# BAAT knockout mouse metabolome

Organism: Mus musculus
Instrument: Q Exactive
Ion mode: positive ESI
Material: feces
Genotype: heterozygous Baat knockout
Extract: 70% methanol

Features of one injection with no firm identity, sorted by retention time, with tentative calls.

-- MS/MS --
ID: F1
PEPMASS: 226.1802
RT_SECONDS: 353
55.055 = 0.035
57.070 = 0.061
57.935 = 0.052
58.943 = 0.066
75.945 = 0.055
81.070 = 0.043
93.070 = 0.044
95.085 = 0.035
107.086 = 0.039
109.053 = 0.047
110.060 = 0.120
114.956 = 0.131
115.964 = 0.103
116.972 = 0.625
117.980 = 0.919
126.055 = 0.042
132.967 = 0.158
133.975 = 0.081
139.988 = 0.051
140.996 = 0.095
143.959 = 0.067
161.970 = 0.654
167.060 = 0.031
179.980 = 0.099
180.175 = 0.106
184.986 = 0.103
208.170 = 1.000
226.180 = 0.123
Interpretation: Mass differences fit H2O to 208.170, CH2O2 to 180.175. Fragments: 208.170 C13H22NO+, 180.175 C12H22N+, 110.060 C6H8NO+, 93.070 C7H9+, 81.070 C6H9+, 57.070 C4H9+. C13H24NO2+; most likely C13H23NO2 as [M+H]+. No structure assigned. Much of the strong signal is not assigned to this ion.

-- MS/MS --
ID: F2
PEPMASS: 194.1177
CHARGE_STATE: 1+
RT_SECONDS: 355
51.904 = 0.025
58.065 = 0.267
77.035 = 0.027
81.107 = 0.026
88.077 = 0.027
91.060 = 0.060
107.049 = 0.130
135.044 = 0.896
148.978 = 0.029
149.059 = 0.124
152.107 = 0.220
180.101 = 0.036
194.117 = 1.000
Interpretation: Mass differences fit C2H2O to 152.107, C2H7N to 149.059, C3H9N to 135.044. Tentatively (4-carboxyphenyl)methyl-trimethylazanium, C[N+](C)(C)Cc1ccc(C(=O)O)cc1 (C11H16NO2, [M]+). Estimated probability 0.55.
Candidates for C11H16NO2 [M]+, with the chance of each: (4-carboxyphenyl)methyl-trimethylazanium, C[N+](C)(C)Cc1ccc(C(=O)O)cc1 (55%); (3-carboxyphenyl)methyl-trimethylazanium, C[N+](C)(C)Cc1cccc(C(=O)O)c1 (6%); something else (39%)

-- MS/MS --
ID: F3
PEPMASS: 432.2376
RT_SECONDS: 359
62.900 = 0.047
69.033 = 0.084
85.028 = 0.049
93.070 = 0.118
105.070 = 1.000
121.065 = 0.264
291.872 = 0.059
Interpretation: Ion formula probably C24H34NO6+. Estimated probability 0.85.

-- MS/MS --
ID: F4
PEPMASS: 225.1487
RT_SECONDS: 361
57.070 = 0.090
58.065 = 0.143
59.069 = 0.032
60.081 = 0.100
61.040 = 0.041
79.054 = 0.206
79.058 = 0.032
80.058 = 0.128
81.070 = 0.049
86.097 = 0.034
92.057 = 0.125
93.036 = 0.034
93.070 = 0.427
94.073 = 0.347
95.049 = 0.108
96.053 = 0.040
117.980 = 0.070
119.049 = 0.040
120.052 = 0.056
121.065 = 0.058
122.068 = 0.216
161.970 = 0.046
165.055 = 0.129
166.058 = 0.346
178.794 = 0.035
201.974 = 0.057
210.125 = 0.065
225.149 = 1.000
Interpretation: The ion is C13H21O3+.

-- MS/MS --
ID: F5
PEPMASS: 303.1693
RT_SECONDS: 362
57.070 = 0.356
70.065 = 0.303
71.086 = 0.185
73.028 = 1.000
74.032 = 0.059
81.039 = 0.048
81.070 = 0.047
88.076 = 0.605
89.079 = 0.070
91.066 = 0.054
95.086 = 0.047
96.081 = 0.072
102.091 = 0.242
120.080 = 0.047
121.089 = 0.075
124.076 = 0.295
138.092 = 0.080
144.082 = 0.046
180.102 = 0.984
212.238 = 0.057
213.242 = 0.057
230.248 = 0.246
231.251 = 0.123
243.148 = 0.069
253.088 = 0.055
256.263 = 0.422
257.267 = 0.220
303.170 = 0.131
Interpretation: C17H23N2O3+; most likely C17H22N2O3 as [M+H]+. No structure assigned. Estimated probability 0.73.

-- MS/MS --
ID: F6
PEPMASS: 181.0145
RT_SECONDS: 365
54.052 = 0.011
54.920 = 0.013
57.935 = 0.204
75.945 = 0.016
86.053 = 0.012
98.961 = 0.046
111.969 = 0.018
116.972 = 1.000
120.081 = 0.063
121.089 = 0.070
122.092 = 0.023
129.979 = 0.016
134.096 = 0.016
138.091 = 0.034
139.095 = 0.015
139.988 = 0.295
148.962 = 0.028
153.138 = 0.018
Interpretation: Likely inorganic or metal-containing ion. Estimated probability 0.80.

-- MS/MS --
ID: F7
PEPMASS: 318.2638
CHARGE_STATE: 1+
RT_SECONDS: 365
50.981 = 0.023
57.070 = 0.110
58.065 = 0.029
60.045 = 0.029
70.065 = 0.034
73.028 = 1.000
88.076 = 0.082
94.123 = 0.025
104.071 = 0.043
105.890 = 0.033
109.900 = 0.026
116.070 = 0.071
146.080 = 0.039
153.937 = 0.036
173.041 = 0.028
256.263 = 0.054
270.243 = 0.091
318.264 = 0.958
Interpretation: Ion formula probably C17H36NO4+. Estimated probability 0.88.

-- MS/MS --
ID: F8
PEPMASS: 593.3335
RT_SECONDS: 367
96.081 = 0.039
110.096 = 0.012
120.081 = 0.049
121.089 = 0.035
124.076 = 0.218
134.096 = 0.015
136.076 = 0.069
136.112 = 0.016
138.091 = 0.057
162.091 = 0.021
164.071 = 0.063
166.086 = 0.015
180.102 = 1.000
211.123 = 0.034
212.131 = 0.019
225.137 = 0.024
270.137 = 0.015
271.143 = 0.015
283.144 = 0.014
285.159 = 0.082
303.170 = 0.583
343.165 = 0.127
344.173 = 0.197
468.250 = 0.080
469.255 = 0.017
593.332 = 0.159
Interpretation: [M+H]+ of C33H44N4O6, probably Urobilinogen, CCC1=C(C)C(Cc2[nH]c(Cc3[nH]c(CC4NC(=O)C(C)=C4CC)c(C)c3CCC(=O)O)c(CCC(=O)O)c2C)NC1=O. Class: Tetrapyrroles and derivatives. Estimated probability 0.71.
Candidates for C33H44N4O6 [M+H]+, with the chance of each: Urobilinogen, CCC1=C(C)C(Cc2[nH]c(Cc3[nH]c(CC4NC(=O)C(C)=C4CC)c(C)c3CCC(=O)O)c(CCC(=O)O)c2C)NC1=O (71%); CCC1=C(C)C(Cc2[nH]c(Cc3[nH]c(CC4NC(=O)C(CC)=C4C)c(C)c3CCC(=O)O)c(CCC(=O)O)c2C)NC1=O (6%); something else (23%)

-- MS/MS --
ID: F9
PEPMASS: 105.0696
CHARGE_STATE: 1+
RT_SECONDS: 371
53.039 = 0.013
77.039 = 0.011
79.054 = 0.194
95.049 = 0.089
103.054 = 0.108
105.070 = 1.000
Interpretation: The ion is C8H9+.

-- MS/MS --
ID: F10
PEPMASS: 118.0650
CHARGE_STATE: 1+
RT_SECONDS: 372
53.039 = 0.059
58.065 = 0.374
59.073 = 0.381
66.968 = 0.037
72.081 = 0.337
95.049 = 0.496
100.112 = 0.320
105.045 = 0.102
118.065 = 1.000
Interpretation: The ion is C8H8N+.

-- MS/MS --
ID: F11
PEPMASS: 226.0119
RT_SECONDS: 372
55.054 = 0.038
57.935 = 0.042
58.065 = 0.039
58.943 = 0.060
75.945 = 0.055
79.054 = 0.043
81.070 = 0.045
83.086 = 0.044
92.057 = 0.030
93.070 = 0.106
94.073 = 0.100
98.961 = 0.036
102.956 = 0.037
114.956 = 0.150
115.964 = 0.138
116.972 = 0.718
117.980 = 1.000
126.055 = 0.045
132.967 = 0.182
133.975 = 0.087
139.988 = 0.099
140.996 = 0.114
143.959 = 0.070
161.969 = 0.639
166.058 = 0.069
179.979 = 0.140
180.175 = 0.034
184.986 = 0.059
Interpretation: Likely inorganic or metal-containing ion. Estimated probability 0.80.

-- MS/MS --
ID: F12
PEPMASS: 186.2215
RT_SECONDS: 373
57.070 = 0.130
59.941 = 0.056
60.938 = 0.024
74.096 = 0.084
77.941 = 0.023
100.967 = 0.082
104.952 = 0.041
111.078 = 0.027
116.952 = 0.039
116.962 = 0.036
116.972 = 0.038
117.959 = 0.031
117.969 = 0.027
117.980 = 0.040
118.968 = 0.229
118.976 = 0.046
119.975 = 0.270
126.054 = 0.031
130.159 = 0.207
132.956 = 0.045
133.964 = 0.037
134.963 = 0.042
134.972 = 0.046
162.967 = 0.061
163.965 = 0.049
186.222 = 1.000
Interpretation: Mass differences fit C4H8 to 130.159. Assigned ions: 130.159 C8H20N+, 57.070 C4H9+. The ion is C12H28N+.

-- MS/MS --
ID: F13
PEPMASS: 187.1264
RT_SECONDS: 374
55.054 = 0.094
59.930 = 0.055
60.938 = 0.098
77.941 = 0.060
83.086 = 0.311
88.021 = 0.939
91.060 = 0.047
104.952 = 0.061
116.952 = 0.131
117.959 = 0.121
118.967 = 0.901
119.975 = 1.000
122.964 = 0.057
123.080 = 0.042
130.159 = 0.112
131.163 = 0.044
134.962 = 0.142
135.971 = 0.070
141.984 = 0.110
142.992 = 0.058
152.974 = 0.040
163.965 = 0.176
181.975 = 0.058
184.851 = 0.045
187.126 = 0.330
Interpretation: Ion formula probably C9H19N2S+. The call may need more than this one scan. Much of the strong signal is not assigned to this ion.

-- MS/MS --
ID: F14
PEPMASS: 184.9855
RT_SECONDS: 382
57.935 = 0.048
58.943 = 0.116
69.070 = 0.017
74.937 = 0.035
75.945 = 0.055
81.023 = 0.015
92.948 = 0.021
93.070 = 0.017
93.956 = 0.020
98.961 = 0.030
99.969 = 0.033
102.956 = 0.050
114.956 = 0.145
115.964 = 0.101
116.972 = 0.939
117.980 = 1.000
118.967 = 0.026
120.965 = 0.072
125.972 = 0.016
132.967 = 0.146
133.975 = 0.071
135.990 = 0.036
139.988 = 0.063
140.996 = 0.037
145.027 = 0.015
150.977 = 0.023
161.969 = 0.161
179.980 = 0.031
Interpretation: Likely inorganic or metal-containing ion. Estimated probability 0.80.

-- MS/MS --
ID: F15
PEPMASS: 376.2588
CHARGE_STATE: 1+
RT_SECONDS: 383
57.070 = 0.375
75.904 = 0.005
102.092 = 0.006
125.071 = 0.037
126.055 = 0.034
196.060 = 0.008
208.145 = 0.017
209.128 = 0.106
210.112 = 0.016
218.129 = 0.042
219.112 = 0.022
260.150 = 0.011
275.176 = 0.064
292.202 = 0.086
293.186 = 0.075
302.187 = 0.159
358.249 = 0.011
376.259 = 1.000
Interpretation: [M+H]+ of C21H33N3O3, probably CC(C)(C)C(=O)Nc1cc(NC(=O)C(C)(C)C)cc(NC(=O)C(C)(C)C)c1. Class: Benzene and substituted derivatives. Estimated probability 0.75.
Candidates for C21H33N3O3 [M+H]+, with the chance of each: CC(C)(C)C(=O)Nc1cc(NC(=O)C(C)(C)C)cc(NC(=O)C(C)(C)C)c1 (75%); something else (25%)

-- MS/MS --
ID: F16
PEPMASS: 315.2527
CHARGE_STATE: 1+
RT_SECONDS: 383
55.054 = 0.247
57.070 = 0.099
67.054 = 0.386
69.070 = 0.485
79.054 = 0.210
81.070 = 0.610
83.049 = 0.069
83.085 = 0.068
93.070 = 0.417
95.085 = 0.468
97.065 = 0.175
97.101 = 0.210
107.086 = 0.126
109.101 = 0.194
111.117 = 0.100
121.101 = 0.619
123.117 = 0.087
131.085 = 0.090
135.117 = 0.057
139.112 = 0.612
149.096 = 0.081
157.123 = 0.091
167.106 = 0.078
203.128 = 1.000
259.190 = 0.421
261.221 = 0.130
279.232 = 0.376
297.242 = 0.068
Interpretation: Mass differences fit 2 H2O to 279.232, 3 H2O to 261.221, C4H8 to 259.190. [M+H]+ of C18H34O4, probably Dibutyl sebacate, CCCCOC(=O)CCCCCCCCC(=O)OCCCC. Class: Fatty Acyls. Estimated probability 0.88.
Candidates for C18H34O4 [M+H]+, with the chance of each: Dibutyl sebacate, CCCCOC(=O)CCCCCCCCC(=O)OCCCC (88%); something else (12%)

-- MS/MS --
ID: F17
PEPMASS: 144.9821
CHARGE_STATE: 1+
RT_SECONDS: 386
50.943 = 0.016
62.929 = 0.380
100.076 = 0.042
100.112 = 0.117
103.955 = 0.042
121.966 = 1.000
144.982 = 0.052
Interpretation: Likely inorganic or metal-containing ion. A better scan would help confirm this. Estimated probability 0.78.

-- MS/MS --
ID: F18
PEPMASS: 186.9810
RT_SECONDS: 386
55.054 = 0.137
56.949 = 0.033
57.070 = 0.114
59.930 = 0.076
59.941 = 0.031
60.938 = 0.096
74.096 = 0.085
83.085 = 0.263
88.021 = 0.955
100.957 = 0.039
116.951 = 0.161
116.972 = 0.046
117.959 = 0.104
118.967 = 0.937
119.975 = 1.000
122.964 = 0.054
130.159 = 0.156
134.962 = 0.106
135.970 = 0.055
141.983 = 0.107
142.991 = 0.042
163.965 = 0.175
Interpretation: Likely inorganic or metal-containing ion. Estimated probability 0.80.

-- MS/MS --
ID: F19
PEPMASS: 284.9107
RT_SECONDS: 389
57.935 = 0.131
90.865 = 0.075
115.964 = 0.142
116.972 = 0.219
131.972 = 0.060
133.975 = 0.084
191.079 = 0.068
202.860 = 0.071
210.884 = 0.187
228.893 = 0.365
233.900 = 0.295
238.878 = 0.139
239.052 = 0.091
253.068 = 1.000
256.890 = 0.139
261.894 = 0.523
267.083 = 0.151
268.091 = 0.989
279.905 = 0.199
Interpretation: Likely inorganic or metal-containing ion. Estimated probability 0.80.
